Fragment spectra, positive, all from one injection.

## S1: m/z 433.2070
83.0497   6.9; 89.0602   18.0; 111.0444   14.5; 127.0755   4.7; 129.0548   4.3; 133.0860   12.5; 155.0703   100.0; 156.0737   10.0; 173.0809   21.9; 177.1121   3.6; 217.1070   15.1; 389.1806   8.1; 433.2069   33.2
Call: [M+H]+ of C20H32O10; best candidate, uncertain: 1,4,7,14,17,20-hexaoxacyclohexacosane-8,13,21,26-tetrone, O=C1CCCCC(=O)OCCOCCOC(=O)CCCCC(=O)OCCOCCO1. Likely class: Carboxylic acids and derivatives. Confidence 0.66. tR 2.3 min.
Candidates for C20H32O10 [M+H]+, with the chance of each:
- 1,4,7,14,17,20-hexaoxacyclohexacosane-8,13,21,26-tetrone, O=C1CCCCC(=O)OCCOCCOC(=O)CCCCC(=O)OCCOCCO1, p=0.66
- not listed, p=0.34
Peaks:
- 83.0497 C5H7O+
- 89.0602 C4H9O2+
- 111.0444 C6H7O2+
- 127.0755 C7H11O2+
- 129.0548 C6H9O3+
- 217.1070 C10H17O5+
- 389.1806 C18H29O9+
- 433.2069 C20H33O10+ (precursor)

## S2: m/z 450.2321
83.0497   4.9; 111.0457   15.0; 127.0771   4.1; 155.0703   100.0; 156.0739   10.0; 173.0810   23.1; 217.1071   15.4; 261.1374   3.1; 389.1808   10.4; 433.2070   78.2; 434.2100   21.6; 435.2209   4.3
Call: Likely 1,4,7,14,17,20-hexaoxacyclohexacosane-8,13,21,26-tetrone, O=C1CCCCC(=O)OCCOCCOC(=O)CCCCC(=O)OCCOCCO1 (C20H32O10, [M+NH4]+). Likely class: Carboxylic acids and derivatives. Confidence 0.74. tR 2.3 min.
Candidates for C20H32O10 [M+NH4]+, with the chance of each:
- 1,4,7,14,17,20-hexaoxacyclohexacosane-8,13,21,26-tetrone, O=C1CCCCC(=O)OCCOCCOC(=O)CCCCC(=O)OCCOCCO1, p=0.74
- not listed, p=0.26
Peaks:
- 83.0497 C5H7O+
- 217.1071 C10H17O5+
- 389.1808 C18H29O9+
- 433.2070 C20H33O10+

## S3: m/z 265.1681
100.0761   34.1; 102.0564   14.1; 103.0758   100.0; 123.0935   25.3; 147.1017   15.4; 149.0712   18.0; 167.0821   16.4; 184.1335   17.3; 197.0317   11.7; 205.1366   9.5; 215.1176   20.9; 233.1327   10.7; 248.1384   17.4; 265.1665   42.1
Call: Small ions: 103.0758 C5H11O2+, 100.0761 C5H10NO+. Formula: undetermined. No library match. tR 2.3 min.

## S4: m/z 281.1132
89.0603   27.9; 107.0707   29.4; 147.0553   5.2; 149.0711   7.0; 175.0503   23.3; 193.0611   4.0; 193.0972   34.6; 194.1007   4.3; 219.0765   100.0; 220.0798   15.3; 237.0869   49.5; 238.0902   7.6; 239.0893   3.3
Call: Tentative composition C13H17N2O5+. This ion alone may not settle the call. Confidence 0.61. tR 2.3 min.
Peaks:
- 89.0603 C4H9O2+
- 107.0707 C4H11O3+
- 147.0553 C8H7N2O+
- 149.0711 C8H9N2O+
- 175.0503 C9H7N2O2+
- 193.0972 C10H13N2O2+
- 219.0765 C11H11N2O3+
- 237.0869 C11H13N2O4+

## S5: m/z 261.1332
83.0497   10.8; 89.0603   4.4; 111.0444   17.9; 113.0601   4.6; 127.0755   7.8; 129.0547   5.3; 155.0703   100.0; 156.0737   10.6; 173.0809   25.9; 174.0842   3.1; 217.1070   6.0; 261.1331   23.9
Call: Likely magnesium adduct ion: MgC12H19N3O2+. Confidence 0.65. tR 2.4 min.

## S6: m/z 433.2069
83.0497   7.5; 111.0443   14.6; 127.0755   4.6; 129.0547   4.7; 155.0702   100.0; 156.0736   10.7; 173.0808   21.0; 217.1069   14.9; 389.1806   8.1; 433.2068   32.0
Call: [M+H]+ of C20H32O10; best candidate, uncertain: 1,4,7,14,17,20-hexaoxacyclohexacosane-8,13,21,26-tetrone, O=C1CCCCC(=O)OCCOCCOC(=O)CCCCC(=O)OCCOCCO1. Likely class: Carboxylic acids and derivatives. Confidence 0.67. tR 2.4 min.
Candidates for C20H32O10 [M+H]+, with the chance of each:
- 1,4,7,14,17,20-hexaoxacyclohexacosane-8,13,21,26-tetrone, O=C1CCCCC(=O)OCCOCCOC(=O)CCCCC(=O)OCCOCCO1, p=0.67
- not listed, p=0.33
Peaks:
- 83.0497 C5H7O+
- 111.0443 C6H7O2+
- 127.0755 C7H11O2+
- 129.0547 C6H9O3+
- 217.1069 C10H17O5+
- 389.1806 C18H29O9+
- 433.2068 C20H33O10+ (precursor)

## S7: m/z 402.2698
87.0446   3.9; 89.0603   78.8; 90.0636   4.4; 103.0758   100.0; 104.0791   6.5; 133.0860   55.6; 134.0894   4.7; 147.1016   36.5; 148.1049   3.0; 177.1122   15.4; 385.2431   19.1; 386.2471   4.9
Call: Likely COCCOCCOCCOCCOCCOCCOCCOCCO (C17H36O9, [M+NH4]+). Likely class: Organooxygen compounds. Confidence 0.77. tR 2.4 min.
Candidates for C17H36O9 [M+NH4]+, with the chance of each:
- COCCOCCOCCOCCOCCOCCOCCOCCO, p=0.77
- not listed, p=0.23
Peaks:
- 89.0603 C4H9O2+
- 103.0758 C5H11O2+ (*CCOCCOC)
- 147.1016 C7H15O3+ (*CCOCCOCCOC)
- 177.1122 C8H17O4+
- 385.2431 C17H37O9+

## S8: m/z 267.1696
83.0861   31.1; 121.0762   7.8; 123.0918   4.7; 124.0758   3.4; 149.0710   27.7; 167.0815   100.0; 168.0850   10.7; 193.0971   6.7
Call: Tentative composition C14H23N2O3+. Confidence 0.86. tR 2.4 min.
Peaks:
- 83.0861 C6H11+
- 121.0762 C7H9N2+
- 123.0918 C7H11N2+
- 149.0710 C8H9N2O+
- 167.0815 C8H11N2O2+
- 193.0971 C10H13N2O2+

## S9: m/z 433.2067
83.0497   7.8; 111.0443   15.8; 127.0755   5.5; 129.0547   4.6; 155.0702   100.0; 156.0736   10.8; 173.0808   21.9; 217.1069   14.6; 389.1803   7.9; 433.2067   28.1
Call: [M+H]+ of C20H32O10; best candidate, uncertain: 1,4,7,14,17,20-hexaoxacyclohexacosane-8,13,21,26-tetrone, O=C1CCCCC(=O)OCCOCCOC(=O)CCCCC(=O)OCCOCCO1. Likely class: Carboxylic acids and derivatives. Confidence 0.67. tR 2.5 min.
Candidates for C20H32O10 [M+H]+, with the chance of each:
- 1,4,7,14,17,20-hexaoxacyclohexacosane-8,13,21,26-tetrone, O=C1CCCCC(=O)OCCOCCOC(=O)CCCCC(=O)OCCOCCO1, p=0.67
- not listed, p=0.33
Peaks:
- 83.0497 C5H7O+
- 111.0443 C6H7O2+
- 127.0755 C7H11O2+
- 129.0547 C6H9O3+
- 217.1069 C10H17O5+
- 389.1803 C18H29O9+
- 433.2067 C20H33O10+ (precursor)

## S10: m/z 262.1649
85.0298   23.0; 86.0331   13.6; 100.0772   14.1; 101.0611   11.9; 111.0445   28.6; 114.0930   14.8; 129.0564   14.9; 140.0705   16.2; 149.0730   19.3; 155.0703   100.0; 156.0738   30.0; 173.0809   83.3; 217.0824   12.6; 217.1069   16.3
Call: Tentative composition C12H24NO5+. This scan alone may not settle the call. tR 2.5 min.

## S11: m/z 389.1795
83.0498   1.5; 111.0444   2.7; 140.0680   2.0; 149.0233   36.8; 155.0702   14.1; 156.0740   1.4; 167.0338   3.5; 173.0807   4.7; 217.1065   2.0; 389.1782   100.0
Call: Ion C16H30NaO9+, likely [M+Na]+ of C16H30O9; structure open. This ion alone may not settle the call. Confidence 0.83. tR 2.5 min.
Peaks:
- 83.0498 C5H7O+
- 111.0444 C6H7O2+
- 149.0233 C8H5O3+
- 167.0338 C8H7O4+
- 389.1782 C16H30NaO9+ (precursor)

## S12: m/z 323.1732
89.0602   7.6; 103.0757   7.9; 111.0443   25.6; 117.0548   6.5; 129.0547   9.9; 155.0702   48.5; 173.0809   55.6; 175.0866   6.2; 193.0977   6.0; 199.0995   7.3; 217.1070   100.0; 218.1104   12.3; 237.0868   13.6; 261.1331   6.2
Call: Small ions: 117.0548 C5H9O3+, 89.0602 C4H9O2+. Formula: undetermined. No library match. tR 2.5 min.

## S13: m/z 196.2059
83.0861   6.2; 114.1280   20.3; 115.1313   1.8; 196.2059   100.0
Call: Likely N,N-Dicyclohexylmethylamine, CN(C1CCCCC1)C1CCCCC1 (C13H25N, [M+H]+). Likely class: Organonitrogen compounds. Confidence 0.88. tR 2.6 min.
Candidates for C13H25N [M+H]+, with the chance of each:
- N,N-Dicyclohexylmethylamine, CN(C1CCCCC1)C1CCCCC1, p=0.88
- N-hept-6-enylcyclohexanamine, C=CCCCCCNC1CCCCC1, p=0.05
- not listed, p=0.07
Peaks:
- 83.0861 C6H11+ (*C1CCCCC1)
- 114.1280 C7H16N+ (*N(C)C1CCCCC1)
- 196.2059 C13H26N+ (precursor)

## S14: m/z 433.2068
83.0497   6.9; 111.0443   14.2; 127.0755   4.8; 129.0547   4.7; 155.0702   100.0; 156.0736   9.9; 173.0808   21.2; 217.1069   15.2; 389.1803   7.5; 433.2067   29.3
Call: [M+H]+ of C20H32O10; best candidate, uncertain: 1,4,7,14,17,20-hexaoxacyclohexacosane-8,13,21,26-tetrone, O=C1CCCCC(=O)OCCOCCOC(=O)CCCCC(=O)OCCOCCO1. Likely class: Carboxylic acids and derivatives. Confidence 0.67. tR 2.6 min.
Candidates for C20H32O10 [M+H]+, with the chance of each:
- 1,4,7,14,17,20-hexaoxacyclohexacosane-8,13,21,26-tetrone, O=C1CCCCC(=O)OCCOCCOC(=O)CCCCC(=O)OCCOCCO1, p=0.67
- not listed, p=0.33
Peaks:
- 83.0497 C5H7O+
- 111.0443 C6H7O2+
- 127.0755 C7H11O2+
- 129.0547 C6H9O3+
- 217.1069 C10H17O5+
- 389.1803 C18H29O9+
- 433.2067 C20H33O10+ (precursor)

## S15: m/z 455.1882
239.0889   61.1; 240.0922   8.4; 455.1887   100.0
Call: Tentative composition C20H32NaO10+. This ion alone may not settle the call. Confidence 0.71. tR 2.6 min.
Peaks:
- 239.0889 C10H16NaO5+
- 455.1887 C20H32NaO10+ (precursor)

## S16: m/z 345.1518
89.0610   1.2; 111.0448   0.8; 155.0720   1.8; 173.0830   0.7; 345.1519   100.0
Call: Tentative composition C14H26NaO8+. tR 2.6 min.

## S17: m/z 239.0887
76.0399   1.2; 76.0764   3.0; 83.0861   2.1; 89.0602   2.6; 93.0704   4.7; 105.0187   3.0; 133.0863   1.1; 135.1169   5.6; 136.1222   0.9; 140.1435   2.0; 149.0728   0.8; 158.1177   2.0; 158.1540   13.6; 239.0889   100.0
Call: Ion formula C10H16NaO5+; adduct and structure open. This ion alone may not settle the call. tR 2.6 min.

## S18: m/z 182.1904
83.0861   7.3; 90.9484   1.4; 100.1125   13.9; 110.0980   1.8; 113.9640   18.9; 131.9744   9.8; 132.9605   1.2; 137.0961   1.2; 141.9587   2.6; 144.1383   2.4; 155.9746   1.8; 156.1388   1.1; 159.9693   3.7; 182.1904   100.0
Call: Ion formula C12H24N+; adduct and structure open. tR 2.6 min.

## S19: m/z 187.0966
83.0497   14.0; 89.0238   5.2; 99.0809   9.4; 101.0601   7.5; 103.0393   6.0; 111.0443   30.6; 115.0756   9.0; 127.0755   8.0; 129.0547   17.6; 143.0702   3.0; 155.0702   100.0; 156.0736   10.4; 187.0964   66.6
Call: Ion C9H15O4+, likely [M+H]+ of C9H14O4; structure open. Confidence 0.75. tR 2.6 min.
Peaks:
- 83.0497 C5H7O+
- 89.0238 C3H5O3+
- 99.0809 C6H11O+
- 101.0601 C5H9O2+
- 103.0393 C4H7O3+
- 111.0443 C6H7O2+
- 115.0756 C6H11O2+
- 127.0755 C7H11O2+
- 129.0547 C6H9O3+
- 187.0964 C9H15O4+ (precursor)

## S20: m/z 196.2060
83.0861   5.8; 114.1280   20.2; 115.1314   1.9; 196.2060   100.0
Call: Likely N,N-Dicyclohexylmethylamine, CN(C1CCCCC1)C1CCCCC1 (C13H25N, [M+H]+). Likely class: Organonitrogen compounds. Confidence 0.88. tR 2.7 min.
Candidates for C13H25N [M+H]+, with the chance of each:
- N,N-Dicyclohexylmethylamine, CN(C1CCCCC1)C1CCCCC1, p=0.88
- N-hept-6-enylcyclohexanamine, C=CCCCCCNC1CCCCC1, p=0.05
- not listed, p=0.07
Peaks:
- 83.0861 C6H11+ (*C1CCCCC1)
- 114.1280 C7H16N+ (*N(C)C1CCCCC1)
- 196.2060 C13H26N+ (precursor)

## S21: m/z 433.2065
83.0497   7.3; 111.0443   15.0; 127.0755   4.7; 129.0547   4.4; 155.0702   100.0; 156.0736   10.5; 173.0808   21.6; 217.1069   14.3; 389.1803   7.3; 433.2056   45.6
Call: Ion C18H34NaO10+, likely [M+Na]+ of C18H34O10; structure open. This ion alone may not settle the call. Confidence 0.85. tR 2.7 min.
Peaks:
- 83.0497 C5H7O+
- 111.0443 C6H7O2+
- 127.0755 C7H11O2+
- 129.0547 C6H9O3+
- 217.1069 C10H17O5+
- 433.2056 C18H34NaO10+ (precursor)

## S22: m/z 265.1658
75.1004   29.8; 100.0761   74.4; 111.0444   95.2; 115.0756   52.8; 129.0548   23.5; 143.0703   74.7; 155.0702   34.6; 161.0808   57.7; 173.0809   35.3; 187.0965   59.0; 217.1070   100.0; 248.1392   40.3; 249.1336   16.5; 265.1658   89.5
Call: Tentative composition C13H21N4O2+. This scan alone may not settle the call. Confidence 0.74. tR 2.7 min.
Peaks:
- 100.0761 C5H10NO+
- 111.0444 C6H7O2+
- 115.0756 C6H11O2+
- 248.1392 C13H18N3O2+
- 265.1658 C13H21N4O2+ (precursor)

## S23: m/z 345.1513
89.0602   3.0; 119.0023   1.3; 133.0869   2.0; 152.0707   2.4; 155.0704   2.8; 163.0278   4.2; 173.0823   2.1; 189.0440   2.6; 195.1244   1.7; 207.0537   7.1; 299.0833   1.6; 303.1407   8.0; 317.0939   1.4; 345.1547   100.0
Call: Tentative composition C14H26NaO8+. This scan alone may not settle the call. tR 2.7 min.

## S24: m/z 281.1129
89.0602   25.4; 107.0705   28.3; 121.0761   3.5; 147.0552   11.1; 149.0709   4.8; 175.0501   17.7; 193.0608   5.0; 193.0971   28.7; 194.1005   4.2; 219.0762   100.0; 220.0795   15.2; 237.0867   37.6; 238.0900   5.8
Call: Ranked ion formulas (unconfirmed): C13H17N2O5+ (79% of fragment height). The first would be C13H16N2O5 as [M+H]+. If C13H17N2O5+: main product ions: 237.0867 C11H13N2O4+, 219.0762 C11H11N2O3+, 193.0971 C10H13N2O2+, 193.0608 C9H9N2O3+, 175.0501 C9H7N2O2+, 149.0709 C8H9N2O+, 147.0552 C8H7N2O+, 107.0705 C4H11O3+, 89.0602 C4H9O2+. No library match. tR 2.7 min.

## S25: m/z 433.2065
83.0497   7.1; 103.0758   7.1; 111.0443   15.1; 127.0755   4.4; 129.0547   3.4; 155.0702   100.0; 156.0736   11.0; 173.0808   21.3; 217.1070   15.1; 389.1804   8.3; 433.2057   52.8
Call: Ion C18H34NaO10+, likely [M+Na]+ of C18H34O10; structure open. This ion alone may not settle the call. Confidence 0.81. tR 2.8 min.
Peaks:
- 83.0497 C5H7O+
- 103.0758 C5H11O2+
- 111.0443 C6H7O2+
- 127.0755 C7H11O2+
- 217.1070 C10H17O5+
- 433.2057 C18H34NaO10+ (precursor)

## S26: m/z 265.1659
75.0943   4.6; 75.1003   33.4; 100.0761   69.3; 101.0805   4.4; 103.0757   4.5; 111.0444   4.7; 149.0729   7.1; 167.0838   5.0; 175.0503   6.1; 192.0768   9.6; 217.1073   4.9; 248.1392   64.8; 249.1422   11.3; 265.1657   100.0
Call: Tentative composition C13H21N4O2+. This scan alone may not settle the call. Confidence 0.74. tR 2.8 min.
Peaks:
- 100.0761 C5H10NO+
- 103.0757 C5H11O2+
- 111.0444 C6H7O2+
- 192.0768 C9H10N3O2+
- 248.1392 C13H18N3O2+
- 265.1657 C13H21N4O2+ (precursor)

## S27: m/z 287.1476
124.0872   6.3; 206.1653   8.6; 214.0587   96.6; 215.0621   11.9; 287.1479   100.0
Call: Tentative composition C13H20N4NaO2+. This ion alone may not settle the call. Confidence 0.72. tR 2.8 min.
Peaks:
- 124.0872 C6H10N3+
- 206.1653 C12H20N3+
- 214.0587 C9H9N3NaO2+
- 287.1479 C13H20N4NaO2+ (precursor)

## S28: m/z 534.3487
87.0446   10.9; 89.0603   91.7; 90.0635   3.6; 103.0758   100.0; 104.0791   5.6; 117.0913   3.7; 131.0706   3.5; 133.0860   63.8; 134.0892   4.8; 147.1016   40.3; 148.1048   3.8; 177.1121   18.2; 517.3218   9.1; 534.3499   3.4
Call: Likely COCCOCCOCCOCCOCCOCCOCCOCCOCCOCCOCCO (C23H48O12, [M+NH4]+). Likely class: Organooxygen compounds. Confidence 0.77. tR 2.8 min.
Candidates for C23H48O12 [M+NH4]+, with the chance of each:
- COCCOCCOCCOCCOCCOCCOCCOCCOCCOCCOCCO, p=0.77
- not listed, p=0.23
Peaks:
- 87.0446 C4H7O2+
- 89.0603 C4H9O2+
- 103.0758 C5H11O2+ (*CCOCCOC)
- 147.1016 C7H15O3+ (*CCOCCOCCOC)
- 177.1121 C8H17O4+
- 517.3218 C23H49O12+
- 534.3499 C23H52NO12+ (precursor)

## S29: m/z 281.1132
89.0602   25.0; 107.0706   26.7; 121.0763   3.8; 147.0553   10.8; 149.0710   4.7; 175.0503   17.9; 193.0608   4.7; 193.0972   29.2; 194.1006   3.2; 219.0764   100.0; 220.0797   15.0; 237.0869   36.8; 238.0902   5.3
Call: Ranked ion formulas (unconfirmed): C13H17N2O5+ (79% of fragment height). The first would be C13H16N2O5 as [M+H]+. If C13H17N2O5+: peaks explained: 237.0869 C11H13N2O4+, 219.0764 C11H11N2O3+, 193.0972 C10H13N2O2+, 193.0608 C9H9N2O3+, 175.0503 C9H7N2O2+, 149.0710 C8H9N2O+, 147.0553 C8H7N2O+, 107.0706 C4H11O3+, 89.0602 C4H9O2+. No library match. tR 2.8 min.

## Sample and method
Organism or sample type: Homo sapiens
Acquired on: Q Exactive
Preparation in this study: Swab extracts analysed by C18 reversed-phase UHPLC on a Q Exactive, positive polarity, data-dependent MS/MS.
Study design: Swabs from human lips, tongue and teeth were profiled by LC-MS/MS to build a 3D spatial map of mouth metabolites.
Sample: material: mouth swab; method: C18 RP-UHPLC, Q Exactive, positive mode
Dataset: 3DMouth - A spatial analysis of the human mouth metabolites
Keywords: Human, Swab, Mouth, Teeth
